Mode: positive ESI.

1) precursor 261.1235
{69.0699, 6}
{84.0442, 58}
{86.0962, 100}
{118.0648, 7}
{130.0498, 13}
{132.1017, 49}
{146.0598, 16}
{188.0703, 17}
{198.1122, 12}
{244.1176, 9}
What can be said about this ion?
[M+H]+ of C14H16N2O3; a weak lead is 3-(1H-indol-3-yl)-2-(2-oxopropylamino)propanoic acid, CC(=O)CNC(Cc1c[nH]c2ccccc12)C(=O)O or something close to it. Elutes at 3.5 min.
Peak formulas, by exact mass: 188.0703 C11H10NO2+ (C3H7NO lost); 146.0598 C9H8NO+; 130.0498 C5H8NO3+; 118.0648 C8H8N+; 86.0962 C5H12N+; 84.0442 C4H6NO+; 69.0699 C5H9+
Structure candidates for C14H16N2O3 [M+H]+, most likely first: 33% 3-(1H-indol-3-yl)-2-(2-oxopropylamino)propanoic acid, CC(=O)CNC(Cc1c[nH]c2ccccc12)C(=O)O; 67% other

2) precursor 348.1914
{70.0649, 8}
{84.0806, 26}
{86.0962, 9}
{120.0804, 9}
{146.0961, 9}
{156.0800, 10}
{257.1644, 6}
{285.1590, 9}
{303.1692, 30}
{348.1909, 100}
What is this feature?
Ion formula probably C18H26N3O4+. Another ion of the same compound would help confirm this. Elutes at 3.5 min.
Peak formulas, by exact mass: 348.1909 C18H26N3O4+ precursor; 303.1692 C17H23N2O3+ (CH3NO lost); 285.1590 C17H21N2O2+ (CH5NO2 lost); 257.1644 C16H21N2O+ (C2H5NO3 lost); 156.0800 C11H10N+; 146.0961 C10H12N+; 120.0804 C8H10N+; 86.0962 C5H12N+; 84.0806 C5H10N+; 70.0649 C4H8N+

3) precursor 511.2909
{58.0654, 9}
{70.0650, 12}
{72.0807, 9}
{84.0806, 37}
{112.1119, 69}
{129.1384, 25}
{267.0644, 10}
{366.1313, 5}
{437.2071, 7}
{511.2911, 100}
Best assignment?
Ion formula probably C28H39N4O5+. Another ion of the same compound would help confirm this. Elutes at 3.5 min.
Peak formulas, by exact mass: 511.2911 C28H39N4O5+ precursor; 437.2071 C25H29N2O5+ (C3H10N2 lost); 267.0644 C16H11O4+; 129.1384 C7H17N2+; 112.1119 C7H14N+; 84.0806 C5H10N+; 72.0807 C4H10N+; 70.0650 C4H8N+; 58.0654 C3H8N+

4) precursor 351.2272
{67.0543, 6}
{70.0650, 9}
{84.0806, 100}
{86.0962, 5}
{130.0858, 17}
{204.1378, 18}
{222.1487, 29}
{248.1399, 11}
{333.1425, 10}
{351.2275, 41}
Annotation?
Ranked ion formulas (unconfirmed): C19H31N2O4+ (score 0.60, explains 88%). If right, neutral C19H30N2O4, [M+H]+. Under C19H31N2O4+: peaks explained: 222.1487 C13H20NO2+, 204.1378 C13H18NO+, 130.0858 C6H12NO2+, 86.0962 C5H12N+, 84.0806 C5H10N+, 70.0650 C4H8N+, 67.0543 C5H7+. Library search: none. Elutes at 3.5 min.

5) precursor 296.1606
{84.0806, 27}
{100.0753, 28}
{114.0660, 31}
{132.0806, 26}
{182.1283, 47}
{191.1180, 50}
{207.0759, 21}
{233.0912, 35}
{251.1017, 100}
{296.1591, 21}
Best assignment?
Ion formula probably C14H22N3O4+. This scan alone may not settle the call. Elutes at 3.4 min.
Peak formulas, by exact mass: 296.1591 C14H22N3O4+ precursor; 251.1017 C12H15N2O4+ (C2H7N lost); 233.0912 C12H13N2O3+ (C2H9NO lost); 207.0759 C10H11N2O3+ (C4H11NO lost); 191.1180 C11H15N2O+; 182.1283 C9H16N3O+; 132.0806 C9H10N+; 114.0660 C4H8N3O+; 100.0753 C5H10NO+; 84.0806 C5H10N+

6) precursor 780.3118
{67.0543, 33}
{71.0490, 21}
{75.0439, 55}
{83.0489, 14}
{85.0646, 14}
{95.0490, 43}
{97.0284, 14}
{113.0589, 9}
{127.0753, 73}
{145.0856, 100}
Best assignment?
Low-mass fragments fit 145.0856 C7H13O3+, 127.0753 C7H11O2+, 97.0284 C5H5O2+, 95.0490 C6H7O+, 85.0646 C5H9O+, 83.0489 C5H7O+, 75.0439 C3H7O2+, 71.0490 C4H7O+, 67.0543 C5H7+. No formula scored well. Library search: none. Elutes at 3.5 min.

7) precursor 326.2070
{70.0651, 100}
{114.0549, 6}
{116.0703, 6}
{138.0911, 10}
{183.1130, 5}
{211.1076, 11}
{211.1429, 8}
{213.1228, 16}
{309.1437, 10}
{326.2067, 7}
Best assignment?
[M+H]+ of C16H27N3O4; a weak lead is Ile-Pro-Pro, CCC(C)C(N)C(=O)N1CCCC1C(=O)N1CCCC1C(=O)O or something close to it. Class: Polypeptides. Elutes at 3.5 min.
Peak formulas, by exact mass: 326.2067 C16H28N3O4+ precursor; 213.1228 C10H17N2O3+; 211.1429 C11H19N2O2+; 211.1076 C10H15N2O3+; 183.1130 C9H15N2O2+; 138.0911 C8H12NO+; 116.0703 C5H10NO2+; 114.0549 C5H8NO2+; 70.0651 C4H8N+
Structure candidates for C16H27N3O4 [M+H]+, most likely first: 34% Ile-Pro-Pro, CCC(C)C(N)C(=O)N1CCCC1C(=O)N1CCCC1C(=O)O; 30% Leu-Pro-Pro, CC(C)CC(N)C(=O)N1CCCC1C(=O)N1CCCC1C(=O)O; 36% other

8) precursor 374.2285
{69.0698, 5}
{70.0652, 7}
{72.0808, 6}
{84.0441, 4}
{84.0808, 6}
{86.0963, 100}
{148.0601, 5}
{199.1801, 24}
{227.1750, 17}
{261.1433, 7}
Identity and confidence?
[M+H]+ of C17H31N3O6; a weak lead is Ile-Ile-Glu, CCC(C)C(N)C(=O)NC(C(=O)NC(CCC(=O)O)C(=O)O)C(C)CC or something close to it. Elutes at 3.5 min.
Peak formulas, by exact mass: 261.1433 C11H21N2O5+; 227.1750 C12H23N2O2+; 199.1801 C11H23N2O+; 148.0601 C5H10NO4+; 86.0963 C5H12N+; 84.0808 C5H10N+; 72.0808 C4H10N+; 70.0652 C4H8N+; 69.0698 C5H9+
Structure candidates for C17H31N3O6 [M+H]+, most likely first: 17% Ile-Ile-Glu, CCC(C)C(N)C(=O)NC(C(=O)NC(CCC(=O)O)C(=O)O)C(C)CC; 10% Leu-Leu-Glu, CC(C)CC(N)C(=O)NC(CC(C)C)C(=O)NC(CCC(=O)O)C(=O)O; 7% Ile-Leu-Glu, CCC(C)C(N)C(=O)NC(CC(C)C)C(=O)NC(CCC(=O)O)C(=O)O; 5% Leu-Ile-Glu, CCC(C)C(NC(=O)C(N)CC(C)C)C(=O)NC(CCC(=O)O)C(=O)O; 61% other

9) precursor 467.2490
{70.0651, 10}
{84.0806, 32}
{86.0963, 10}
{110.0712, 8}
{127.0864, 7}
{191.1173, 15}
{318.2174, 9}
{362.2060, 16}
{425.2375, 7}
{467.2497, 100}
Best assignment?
Ion formula probably C22H35N4O7+. Class: Carboxylic acids and derivatives. Elutes at 3.4 min.
Peak formulas, by exact mass: 467.2497 C22H35N4O7+ precursor; 425.2375 C20H33N4O6+ (C2H2O lost); 362.2060 C19H28N3O4+; 318.2174 C18H28N3O2+; 191.1173 C11H15N2O+; 127.0864 C6H11N2O+; 110.0712 C5H8N3+; 86.0963 C5H12N+; 84.0806 C5H10N+; 70.0651 C4H8N+
Structure candidates for C22H34N4O7 [M+H]+, most likely first: 11% CC(=O)NC(CCCCN=c1ccn(CCCCC(NC(C)=O)C(=O)O)c(C)c1O)C(=O)O; 89% other

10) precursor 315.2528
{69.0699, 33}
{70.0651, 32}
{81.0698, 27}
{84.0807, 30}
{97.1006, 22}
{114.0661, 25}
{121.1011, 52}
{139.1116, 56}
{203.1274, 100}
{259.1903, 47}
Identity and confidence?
Neutral losses: C4H8 to 259.1903. Low-mass fragments fit 139.1116 C9H15O+, 114.0661 C4H8N3O+, 97.1006 C7H13+, 84.0807 C5H10N+, 81.0698 C6H9+, 70.0651 C4H8N+, 69.0699 C5H9+. Commonly read as 84.0807 (lysine or pipecolate immonium), 70.0651 (proline immonium), though other structures fit. No formula scored well. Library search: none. Elutes at 3.4 min.

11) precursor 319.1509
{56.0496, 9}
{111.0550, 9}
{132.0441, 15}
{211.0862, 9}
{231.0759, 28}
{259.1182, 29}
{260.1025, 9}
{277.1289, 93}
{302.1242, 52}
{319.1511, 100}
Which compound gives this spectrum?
Ion formula probably C14H19N6O3+. This scan alone may not settle the call. Elutes at 3.4 min.
Peak formulas, by exact mass: 319.1511 C14H19N6O3+ precursor; 302.1242 C14H16N5O3+ (NH3 lost); 277.1289 C13H17N4O3+ (CH2N2 lost); 260.1025 C13H14N3O3+ (CH5N3 lost); 259.1182 C13H15N4O2+ (CH4N2O lost); 231.0759 C12H11N2O3+ (C2H8N4 lost); 132.0441 C8H6NO+; 111.0550 C5H7N2O+; 56.0496 C3H6N+

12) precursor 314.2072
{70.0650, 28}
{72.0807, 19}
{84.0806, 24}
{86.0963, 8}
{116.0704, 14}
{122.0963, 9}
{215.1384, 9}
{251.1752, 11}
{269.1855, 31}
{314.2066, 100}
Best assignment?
C15H28N3O4+; most likely C15H27N3O4 as [M+H]+. No structure assigned. This scan alone may not settle the call. Elutes at 3.4 min.
Peak formulas, by exact mass: 314.2066 C15H28N3O4+ precursor; 269.1855 C14H25N2O3+ (CH3NO lost); 251.1752 C14H23N2O2+ (CH5NO2 lost); 215.1384 C10H19N2O3+ (C5H9NO lost); 122.0963 C8H12N+; 116.0704 C5H10NO2+; 86.0963 C5H12N+; 84.0806 C5H10N+; 72.0807 C4H10N+; 70.0650 C4H8N+
Structure candidates for C15H27N3O4 [M+H]+, most likely first: 20% Val-Pro-Val, CC(C)C(N)C(=O)N1CCCC1C(=O)NC(C(=O)O)C(C)C; 8% Pro-Val-Val, CC(C)C(NC(=O)C(NC(=O)C1CCCN1)C(C)C)C(=O)O; 6% Val-Val-Pro, CC(C)C(N)C(=O)NC(C(=O)N1CCCC1C(=O)O)C(C)C; 66% other

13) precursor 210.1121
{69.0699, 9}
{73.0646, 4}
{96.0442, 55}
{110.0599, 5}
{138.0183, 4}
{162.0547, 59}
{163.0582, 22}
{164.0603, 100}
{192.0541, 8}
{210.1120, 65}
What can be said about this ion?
Ion formula probably C11H16NO3+. Elutes at 3.5 min.

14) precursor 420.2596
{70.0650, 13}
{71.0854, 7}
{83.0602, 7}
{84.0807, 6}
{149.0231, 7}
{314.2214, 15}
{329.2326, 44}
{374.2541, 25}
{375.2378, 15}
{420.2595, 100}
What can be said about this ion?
Ion formula probably C21H34N5O4+. Elutes at 3.5 min.
Peak formulas, by exact mass: 420.2595 C21H34N5O4+ precursor; 375.2378 C20H31N4O3+ (CH3NO lost); 374.2541 C20H32N5O2+ (CH2O2 lost); 329.2326 C19H29N4O+ (C2H5NO3 lost); 314.2214 C19H28N3O+; 149.0231 C8H5O3+; 84.0807 C5H10N+; 83.0602 C4H7N2+; 71.0854 C5H11+; 70.0650 C4H8N+

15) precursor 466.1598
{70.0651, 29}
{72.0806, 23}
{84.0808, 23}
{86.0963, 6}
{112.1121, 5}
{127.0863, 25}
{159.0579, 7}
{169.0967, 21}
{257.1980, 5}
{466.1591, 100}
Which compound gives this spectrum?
Low-mass fragments fit 169.0967 C8H13N2O2+, 127.0863 C6H11N2O+, 112.1121 C7H14N+, 86.0963 C5H12N+, 84.0808 C5H10N+, 72.0806 C4H10N+, 70.0651 C4H8N+. Commonly read as 86.0963 (leucine or isoleucine immonium), 84.0808 (lysine or pipecolate immonium), 70.0651 (proline immonium), though other structures fit. No formula scored well. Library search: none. Elutes at 3.4 min.

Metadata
Source: Mus musculus
Mass spectrometer: Q Exactive
This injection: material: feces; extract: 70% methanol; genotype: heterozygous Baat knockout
Project: BAAT knockout mouse metabolome
